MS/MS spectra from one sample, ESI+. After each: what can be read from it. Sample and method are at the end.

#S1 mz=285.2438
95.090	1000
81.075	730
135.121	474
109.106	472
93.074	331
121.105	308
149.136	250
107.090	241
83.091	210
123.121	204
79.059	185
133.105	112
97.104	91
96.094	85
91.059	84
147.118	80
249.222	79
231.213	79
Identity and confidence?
Fragments: 249.222 C17H29O+, 147.118 C11H15+. Tentative composition C17H33O3+. Much of the strong signal is not assigned to this ion. tR 5.1 min.

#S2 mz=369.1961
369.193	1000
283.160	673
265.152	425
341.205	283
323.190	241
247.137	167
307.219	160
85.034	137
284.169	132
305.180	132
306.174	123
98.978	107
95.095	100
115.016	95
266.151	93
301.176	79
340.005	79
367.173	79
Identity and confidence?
Losses from the precursor: CH2O2 to 323.190, CH2O2 + H2O to 305.180. Formula: undetermined. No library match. tR 5.1 min.

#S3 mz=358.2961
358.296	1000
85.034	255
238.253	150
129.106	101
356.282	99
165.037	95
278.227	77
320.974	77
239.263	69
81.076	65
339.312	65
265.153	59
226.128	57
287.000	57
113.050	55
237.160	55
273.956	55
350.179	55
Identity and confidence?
Tentative composition C20H40NO4+. This scan alone may not settle the call. tR 5.1 min.

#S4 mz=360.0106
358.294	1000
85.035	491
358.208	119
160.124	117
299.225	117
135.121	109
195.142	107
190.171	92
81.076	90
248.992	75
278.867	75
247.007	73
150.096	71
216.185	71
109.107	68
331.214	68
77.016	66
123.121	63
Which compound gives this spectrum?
Tentative composition C13H11N3NaO4S2+. This scan alone may not settle the call. Much of the strong signal is not assigned to this ion. tR 5.2 min.

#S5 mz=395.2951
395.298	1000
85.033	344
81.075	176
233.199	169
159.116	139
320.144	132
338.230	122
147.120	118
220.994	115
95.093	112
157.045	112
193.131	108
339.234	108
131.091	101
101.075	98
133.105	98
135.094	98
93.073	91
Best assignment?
Losses from the precursor: C4H8 to 339.234. Main product ions: 339.234 C23H31O2+, 159.116 C12H15+. Tentative composition C27H39O2+. tR 5.3 min.

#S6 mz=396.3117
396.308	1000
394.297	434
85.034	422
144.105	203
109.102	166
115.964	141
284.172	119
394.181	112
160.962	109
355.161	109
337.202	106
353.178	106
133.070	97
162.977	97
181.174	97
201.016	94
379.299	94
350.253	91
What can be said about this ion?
Tentative composition C23H42NO4+. tR 5.4 min.

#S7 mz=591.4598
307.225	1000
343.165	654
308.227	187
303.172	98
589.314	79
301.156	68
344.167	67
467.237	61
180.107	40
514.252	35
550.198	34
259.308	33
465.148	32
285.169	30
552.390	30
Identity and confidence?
Tentative composition C34H64NaO6+. This scan alone may not settle the call. tR 5.4 min.

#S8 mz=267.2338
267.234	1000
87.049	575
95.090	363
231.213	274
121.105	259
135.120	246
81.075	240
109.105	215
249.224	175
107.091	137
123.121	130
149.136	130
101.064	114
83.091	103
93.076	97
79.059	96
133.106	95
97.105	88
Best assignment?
Losses from the precursor: H2O to 249.224, 2 H2O to 231.213. Ion formula C17H31O2+; adduct and structure open. This scan alone may not settle the call. Much of the strong signal is not assigned to this ion. tR 5.5 min.

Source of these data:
Organism or sample type: Homo sapiens
MS platform: impact
Study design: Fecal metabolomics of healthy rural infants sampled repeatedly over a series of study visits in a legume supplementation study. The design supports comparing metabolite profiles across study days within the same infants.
Extract: ethanol-water (9:1)
Material: feces
Method: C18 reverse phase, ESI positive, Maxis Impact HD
Clinical group: healthy
Time: day 2
Project: Malawi Legume Study
Tags: Stool, metabolomics
